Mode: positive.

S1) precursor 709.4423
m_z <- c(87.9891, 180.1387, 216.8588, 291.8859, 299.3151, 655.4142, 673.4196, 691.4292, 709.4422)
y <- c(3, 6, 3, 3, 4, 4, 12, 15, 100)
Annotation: Ion formula probably C41H61N2O8+. Retention time: 8.9 min.

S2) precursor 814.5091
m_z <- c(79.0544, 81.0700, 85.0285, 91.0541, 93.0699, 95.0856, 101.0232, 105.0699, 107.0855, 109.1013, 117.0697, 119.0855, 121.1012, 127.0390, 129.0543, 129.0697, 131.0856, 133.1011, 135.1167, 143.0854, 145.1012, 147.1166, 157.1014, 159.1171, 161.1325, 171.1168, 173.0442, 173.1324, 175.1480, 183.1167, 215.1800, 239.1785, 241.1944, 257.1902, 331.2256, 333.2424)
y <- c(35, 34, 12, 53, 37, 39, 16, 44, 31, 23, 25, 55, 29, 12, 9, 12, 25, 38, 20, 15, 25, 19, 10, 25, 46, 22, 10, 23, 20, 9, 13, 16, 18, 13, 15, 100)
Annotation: Ion formula probably C46H72NO11+. Retention time: 11.6 min.

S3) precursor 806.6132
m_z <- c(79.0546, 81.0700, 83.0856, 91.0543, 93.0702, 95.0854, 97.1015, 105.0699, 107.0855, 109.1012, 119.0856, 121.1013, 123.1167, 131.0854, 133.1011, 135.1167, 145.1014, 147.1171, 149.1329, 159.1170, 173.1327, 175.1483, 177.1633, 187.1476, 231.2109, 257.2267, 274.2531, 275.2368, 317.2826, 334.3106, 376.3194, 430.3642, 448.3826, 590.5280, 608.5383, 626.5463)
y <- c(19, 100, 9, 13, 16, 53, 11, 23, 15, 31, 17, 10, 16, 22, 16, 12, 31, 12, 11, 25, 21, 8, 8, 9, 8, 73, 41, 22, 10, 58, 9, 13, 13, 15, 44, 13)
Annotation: A weak lead: HexCer 41:5;O3, C47H83NO9, [M+H]+. Retention time: 12.2 min.

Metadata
Source given for the study: environmental samples
Instrument: Q Exactive
Material: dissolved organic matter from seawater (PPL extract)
Extract: solid phase extraction (PPL), methanol
Method: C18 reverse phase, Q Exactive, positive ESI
Title: Lab ETNP 2017 and 2018
Accession: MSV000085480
